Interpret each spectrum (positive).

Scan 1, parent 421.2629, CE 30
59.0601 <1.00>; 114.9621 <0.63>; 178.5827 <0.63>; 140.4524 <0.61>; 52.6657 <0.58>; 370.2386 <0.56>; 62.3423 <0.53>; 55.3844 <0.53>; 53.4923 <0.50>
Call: Ion formula probably C20H38NO8+. The selected precursor is its M+1 isotope peak. The spectrum may be mixed. Eluted at 0.1 min.

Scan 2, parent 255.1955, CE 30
191.1072 <1.00>; 237.1868 <0.85>; 111.0436 <0.85> C6H7O2+; 95.0863 <0.81> C7H11+; 167.1060 <0.79> C10H15O2+ (loss of C5H12O); 121.1019 <0.76> C9H13+
Call: Ion formula probably C15H27O3+. Estimated probability 0.85. The spectrum may be mixed. Eluted at 0.2 min.
Ranked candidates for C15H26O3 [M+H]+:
4-[(2R)-2-hydroxydecyl]-2-methyl-2H-furan-5-one, CCCCCCCCC(O)CC1=CC(C)OC1=O (0.08)
kutdtriol, C=C1CCCC2(C)CCC(C(C)(O)CO)CC12O (0.05)
something else (0.87)

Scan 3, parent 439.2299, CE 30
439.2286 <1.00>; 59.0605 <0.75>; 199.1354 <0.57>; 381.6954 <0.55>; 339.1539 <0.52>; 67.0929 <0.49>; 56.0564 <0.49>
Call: Ion formula probably C21H36NaO8+. This ion alone may not settle the call. Much of the strong signal is not assigned to this ion. The spectrum may be mixed. Eluted at 0.3 min.

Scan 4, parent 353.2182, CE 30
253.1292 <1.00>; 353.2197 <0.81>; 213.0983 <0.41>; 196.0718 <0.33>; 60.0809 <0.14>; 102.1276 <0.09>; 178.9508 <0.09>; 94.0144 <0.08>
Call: By mass alone: 102.1276 C6H16N+, 60.0809 C3H10N+. Eluted at 0.7 min.

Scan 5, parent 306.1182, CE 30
189.0760 <1.00> C8H13O5+; 60.0808 <0.61> C3H10N+; 174.0390 <0.42> C6H8NO5+; 100.1123 <0.38> C6H14N+; 122.1574 <0.32>
Call: Ion formula probably C12H20NO8+. Estimated probability 0.54. The spectrum may be mixed. Eluted at 0.7 min.

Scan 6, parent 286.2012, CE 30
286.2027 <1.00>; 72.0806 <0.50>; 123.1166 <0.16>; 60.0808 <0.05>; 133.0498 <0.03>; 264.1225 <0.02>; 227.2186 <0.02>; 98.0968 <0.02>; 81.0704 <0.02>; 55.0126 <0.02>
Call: Ranked ion formulas (unconfirmed): C15H28NO4+ 0.78. Assuming C15H28NO4+: fragments: 133.0498 C5H9O4+, 123.1166 C9H15+, 72.0806 C4H10N+, 60.0808 C3H10N+. Eluted at 0.7 min.

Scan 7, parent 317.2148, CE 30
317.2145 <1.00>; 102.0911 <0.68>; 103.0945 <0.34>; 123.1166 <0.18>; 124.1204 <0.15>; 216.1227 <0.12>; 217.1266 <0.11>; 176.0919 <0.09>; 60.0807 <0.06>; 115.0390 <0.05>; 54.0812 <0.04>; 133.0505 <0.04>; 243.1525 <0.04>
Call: [M+H]+ of C16H29NO5; a weak lead is COC(=O)CCC(=O)OCCN1C(C)(C)CC(O)CC1(C)C or something close to it. The selected precursor is its M+1 isotope peak. Estimated probability 0.51. Eluted at 0.7 min.

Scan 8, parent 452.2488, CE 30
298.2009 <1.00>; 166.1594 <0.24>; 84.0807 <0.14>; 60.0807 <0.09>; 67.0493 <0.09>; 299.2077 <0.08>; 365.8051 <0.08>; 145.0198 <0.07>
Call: By mass alone: 84.0807 C5H10N+, 60.0807 C3H10N+. Eluted at 0.7 min.

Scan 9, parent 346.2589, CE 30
102.0911 <1.00> C5H12NO+; 123.1166 <0.22> C9H15+; 246.1336 <0.08> C11H20NO5+; 145.0493 <0.06> C6H9O4+; 60.0807 <0.06> C3H10N+; 62.0599 <0.06> C2H8NO+; 128.1063 <0.05> C7H14NO+; 184.1695 <0.05> C11H22NO+; 206.1023 <0.03>
Call: Ion formula probably C18H36NO5+. This ion alone may not settle the call. Estimated probability 0.78. The spectrum may be mixed. Eluted at 0.7 min.

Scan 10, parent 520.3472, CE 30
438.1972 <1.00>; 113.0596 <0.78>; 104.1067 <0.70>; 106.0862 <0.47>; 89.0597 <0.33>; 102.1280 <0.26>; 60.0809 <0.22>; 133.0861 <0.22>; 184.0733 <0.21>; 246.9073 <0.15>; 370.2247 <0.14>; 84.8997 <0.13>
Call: By mass alone: 133.0861 C6H13O3+, 113.0596 C6H9O2+, 106.0862 C4H12NO2+, 104.1067 C5H14NO+, 102.1280 C6H16N+, 89.0597 C4H9O2+, 60.0809 C3H10N+. Commonly read as 133.0861 (polyethylene glycol unit), 104.1067 (choline), 89.0597 (polyethylene glycol unit), though other structures fit. Eluted at 0.7 min.

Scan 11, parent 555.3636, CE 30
555.3648 <1.00> C29H51N2O8+ (precursor); 298.2012 <0.57> C16H28NO4+; 141.1385 <0.52> C8H17N2+; 423.3220 <0.44> C24H43N2O4+; 140.1432 <0.34> C9H18N+; 216.1226 <0.33> C10H18NO4+; 84.0805 <0.23> C5H10N+; 140.0683 <0.22>; 166.1587 <0.20> C11H20N+; 341.2440 <0.15>; 123.1171 <0.15> C9H15+; 416.2290 <0.08>; 438.1966 <0.08>; 141.1023 <0.06> C7H13N2O+; 141.0719 <0.05>; 225.1126 <0.05> C12H17O4+; 424.3234 <0.05>; 258.1697 <0.04> C13H24NO4+; 142.1583 <0.04> C9H20N+; 242.1384 <0.04> C12H20NO4+; 299.2045 <0.03>; 81.0700 <0.03> C6H9+; 162.0137 <0.03>; 202.1059 <0.03>
Call: Ion C29H51N2O8+, likely [M+H]+ of C29H50N2O8; structure open. A better scan would help confirm this. Estimated probability 0.83. Eluted at 0.7 min.

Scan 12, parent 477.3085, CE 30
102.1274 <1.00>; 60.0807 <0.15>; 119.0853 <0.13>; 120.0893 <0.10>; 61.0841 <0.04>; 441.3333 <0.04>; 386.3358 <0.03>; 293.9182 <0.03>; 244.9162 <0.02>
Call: Ranked ion formulas (unconfirmed): C28H42N2NaO3+ 0.09. By mass alone: 119.0853 C9H11+, 102.1274 C6H16N+, 60.0807 C3H10N+. The spectrum may be mixed. Eluted at 0.7 min.

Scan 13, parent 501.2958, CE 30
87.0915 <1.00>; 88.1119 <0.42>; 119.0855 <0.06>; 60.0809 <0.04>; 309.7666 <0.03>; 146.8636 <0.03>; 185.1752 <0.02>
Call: Ranked ion formulas (unconfirmed): C28H41N2O6+ 0.57. Assuming C28H41N2O6+: fragments: 119.0855 C9H11+, 88.1119 C5H14N+, 87.0915 C4H11N2+, 60.0809 C3H10N+. Eluted at 0.7 min.

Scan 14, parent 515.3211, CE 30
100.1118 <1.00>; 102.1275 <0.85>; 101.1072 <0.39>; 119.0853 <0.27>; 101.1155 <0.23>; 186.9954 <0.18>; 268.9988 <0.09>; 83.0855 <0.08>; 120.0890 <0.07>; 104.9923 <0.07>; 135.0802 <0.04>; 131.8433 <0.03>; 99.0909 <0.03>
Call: Ion formula probably C30H44NO6+. The selected precursor is its M+1 isotope peak. Estimated probability 0.50. Eluted at 0.7 min.

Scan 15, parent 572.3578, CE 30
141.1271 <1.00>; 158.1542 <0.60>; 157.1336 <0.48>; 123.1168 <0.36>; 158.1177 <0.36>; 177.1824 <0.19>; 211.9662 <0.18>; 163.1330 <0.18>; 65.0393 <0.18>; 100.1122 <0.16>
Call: By mass alone: 163.1330 C8H19O3+, 158.1177 C8H16NO2+, 157.1336 C8H17N2O+, 141.1271 C9H17O+, 123.1168 C9H15+, 100.1122 C6H14N+. Eluted at 0.7 min.

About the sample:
Species: Caenorhabditis elegans
Acquired on: Thermo Orbitrap ID-X Tribrid
Material: whole worms (day 1 adults)
Time: day 1 adult
Genotype: osm-8(dr170) mutant
Method: positive mode lipidomics, C18
Medium: NGM plates with OP50, 51 mM NaCl
Sample metadata: sample source: C.Elegans tissue
Dataset: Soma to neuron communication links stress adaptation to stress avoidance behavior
